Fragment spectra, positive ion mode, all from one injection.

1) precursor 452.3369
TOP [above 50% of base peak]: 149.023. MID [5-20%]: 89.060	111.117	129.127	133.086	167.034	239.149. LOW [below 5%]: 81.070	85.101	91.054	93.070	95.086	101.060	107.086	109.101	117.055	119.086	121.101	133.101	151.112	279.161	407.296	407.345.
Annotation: Best ion formula, uncertain: C26H46NO5+. Eluted at 661 s.
Peak assignments: 167.034 = C8H7O4+; 149.023 = C8H5O3+; 129.127 = C8H17O+; 117.055 = C5H9O3+; 111.117 = C8H15+

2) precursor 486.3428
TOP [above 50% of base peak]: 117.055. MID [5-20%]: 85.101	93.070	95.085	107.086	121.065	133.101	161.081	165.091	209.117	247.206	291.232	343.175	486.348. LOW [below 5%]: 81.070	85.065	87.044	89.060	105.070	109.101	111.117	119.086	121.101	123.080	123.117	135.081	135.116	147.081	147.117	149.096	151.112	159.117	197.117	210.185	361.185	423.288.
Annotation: Tentatively CCCCCCCCCc1ccc(OCCOCCOCCOCCOCC(=O)OC)cc1 or a related isomer (C26H44O7, [M+NH4]+). Eluted at 662 s.
Peak assignments: 486.348 = precursor; 343.175 = C17H27O7+; 291.232 = C19H31O2+; 247.206 = C17H27O+; 209.117 = C12H17O3+; 165.091 = C10H13O2+; 161.081 = C7H13O4+; 135.081 = C9H11O+; 133.101 = C10H13+; 121.065 = C8H9O+; 117.055 = C5H9O3+; 109.101 = C8H13+; 107.086 = C8H11+; 95.085 = C7H11+; 93.070 = C7H9+; 85.101 = C6H13+

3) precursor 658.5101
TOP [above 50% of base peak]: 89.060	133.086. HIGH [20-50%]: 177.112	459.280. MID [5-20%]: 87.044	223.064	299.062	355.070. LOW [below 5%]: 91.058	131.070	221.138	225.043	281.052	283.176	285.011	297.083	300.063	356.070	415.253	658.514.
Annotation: C33H72NO11+; most likely C33H68O11 as [M+NH4]+. No structure assigned. Class: Organooxygen compounds. Eluted at 665 s.
Peak assignments: 658.514 = precursor; 459.280 = C20H43O11+; 221.138 = C10H21O5+; 177.112 = C8H17O4+; 133.086 = C6H13O3+; 89.060 = C4H9O2+; 87.044 = C4H7O2+
Chance of each structure for C33H68O11 [M+NH4]+: C13-Alcohol-10-ethoxylate, CCCCCCCCCCCCCOCCOCCOCCOCCOCCOCCOCCOCCOCCOCCO: 0.23; CCCCCCCCCCCC(C)OCCOCCOCCOCCOCCOCCOCCOCCOCCOCCO: 0.20; CC(C)CCCCCCCCCCOCCOCCOCCOCCOCCOCCOCCOCCOCCOCCO: 0.05; not listed: 0.52

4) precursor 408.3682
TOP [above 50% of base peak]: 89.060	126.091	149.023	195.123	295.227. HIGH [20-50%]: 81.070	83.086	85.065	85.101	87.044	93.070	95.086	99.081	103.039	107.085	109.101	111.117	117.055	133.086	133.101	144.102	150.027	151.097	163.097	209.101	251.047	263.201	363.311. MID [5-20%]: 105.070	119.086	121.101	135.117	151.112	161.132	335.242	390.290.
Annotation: Best ion formula, uncertain: C22H50NO5+. Eluted at 662 s.
Peak assignments: 363.311 = C20H43O5+ (loss of C2H7N); 195.123 = C8H19O5+; 163.097 = C7H15O4+; 161.132 = C12H17+; 151.112 = C10H15O+; 151.097 = C6H15O4+; 135.117 = C10H15+; 133.101 = C10H13+; 121.101 = C9H13+; 119.086 = C9H11+; 117.055 = C5H9O3+; 111.117 = C8H15+; 109.101 = C8H13+; 107.085 = C8H11+; 105.070 = C8H9+; 103.039 = C4H7O3+; 99.081 = C6H11O+; 95.086 = C7H11+; 93.070 = C7H9+; 87.044 = C4H7O2+; 85.101 = C6H13+; 85.065 = C5H9O+; 83.086 = C6H11+; 81.070 = C6H9+

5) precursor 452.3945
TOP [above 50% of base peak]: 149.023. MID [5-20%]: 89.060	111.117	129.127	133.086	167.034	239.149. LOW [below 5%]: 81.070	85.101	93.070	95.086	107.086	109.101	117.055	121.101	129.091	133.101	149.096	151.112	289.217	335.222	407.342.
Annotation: C24H54NO6+; most likely C24H50O6 as [M+NH4]+. No structure assigned. Eluted at 660 s.

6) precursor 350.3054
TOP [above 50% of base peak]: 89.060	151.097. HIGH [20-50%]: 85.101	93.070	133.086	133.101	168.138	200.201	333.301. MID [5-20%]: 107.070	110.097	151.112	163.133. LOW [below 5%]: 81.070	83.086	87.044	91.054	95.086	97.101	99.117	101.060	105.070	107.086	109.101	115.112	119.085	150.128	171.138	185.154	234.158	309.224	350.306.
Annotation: Best ion formula, uncertain: C22H40NO2+. The call may need more than this one scan. Eluted at 661 s.
Peak assignments: 350.306 = precursor; 200.201 = C12H26NO+; 168.138 = C10H18NO+; 151.112 = C10H15O+; 150.128 = C10H16N+; 133.101 = C10H13+; 110.097 = C7H12N+; 93.070 = C7H9+; 85.101 = C6H13+

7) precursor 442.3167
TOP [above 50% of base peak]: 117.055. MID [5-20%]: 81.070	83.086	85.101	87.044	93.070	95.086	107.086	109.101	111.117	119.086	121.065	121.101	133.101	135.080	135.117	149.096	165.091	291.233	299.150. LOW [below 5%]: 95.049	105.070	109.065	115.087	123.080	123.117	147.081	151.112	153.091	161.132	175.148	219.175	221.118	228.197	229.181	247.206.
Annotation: Tentatively CCCCCCCCCc1ccc(OCCOCCOCCOCC(=O)OC)cc1 or a related isomer (C24H40O6, [M+NH4]+). Eluted at 664 s.
Peak assignments: 299.150 = C15H23O6+; 291.233 = C19H31O2+; 221.118 = C13H17O3+; 219.175 = C15H23O+; 175.148 = C13H19+; 165.091 = C10H13O2+; 161.132 = C12H17+; 151.112 = C10H15O+; 149.096 = C10H13O+; 147.081 = C10H11O+; 135.117 = C10H15+; 135.080 = C9H11O+; 133.101 = C10H13+; 123.117 = C9H15+; 123.080 = C8H11O+; 121.101 = C9H13+; 121.065 = C8H9O+; 119.086 = C9H11+; 117.055 = C5H9O3+; 111.117 = C8H15+; 109.101 = C8H13+; 109.065 = C7H9O+; 107.086 = C8H11+; 105.070 = C8H9+; 95.086 = C7H11+; 93.070 = C7H9+; 87.044 = C4H7O2+; 85.101 = C6H13+; 83.086 = C6H11+; 81.070 = C6H9+
Chance of each structure for C24H40O6 [M+NH4]+: CCCCCCCCCc1ccc(OCCOCCOCCOCC(=O)OC)cc1: 0.17; not listed: 0.83

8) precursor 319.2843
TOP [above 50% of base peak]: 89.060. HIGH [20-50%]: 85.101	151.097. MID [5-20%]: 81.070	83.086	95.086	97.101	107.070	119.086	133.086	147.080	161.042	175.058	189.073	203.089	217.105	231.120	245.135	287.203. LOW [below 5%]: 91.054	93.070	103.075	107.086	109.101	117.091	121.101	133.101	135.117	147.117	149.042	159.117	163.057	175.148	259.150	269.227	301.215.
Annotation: [M+H]+ of C18H38O4; probably Triethylene Glycol Monododecyl Ether, CCCCCCCCCCCCOCCOCCOCCO or a near isomer. Class: Organooxygen compounds. Eluted at 658 s.
Peak assignments: 175.148 = C13H19+; 151.097 = C6H15O4+; 121.101 = C9H13+; 119.086 = C9H11+; 109.101 = C8H13+; 107.070 = C4H11O3+; 97.101 = C7H13+; 95.086 = C7H11+; 85.101 = C6H13+; 83.086 = C6H11+; 81.070 = C6H9+
Chance of each structure for C18H38O4 [M+H]+: Triethylene Glycol Monododecyl Ether, CCCCCCCCCCCCOCCOCCOCCO: 0.73; not listed: 0.27

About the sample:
Source given for the study: environmental samples
Mass spectrometer: Q Exactive
Study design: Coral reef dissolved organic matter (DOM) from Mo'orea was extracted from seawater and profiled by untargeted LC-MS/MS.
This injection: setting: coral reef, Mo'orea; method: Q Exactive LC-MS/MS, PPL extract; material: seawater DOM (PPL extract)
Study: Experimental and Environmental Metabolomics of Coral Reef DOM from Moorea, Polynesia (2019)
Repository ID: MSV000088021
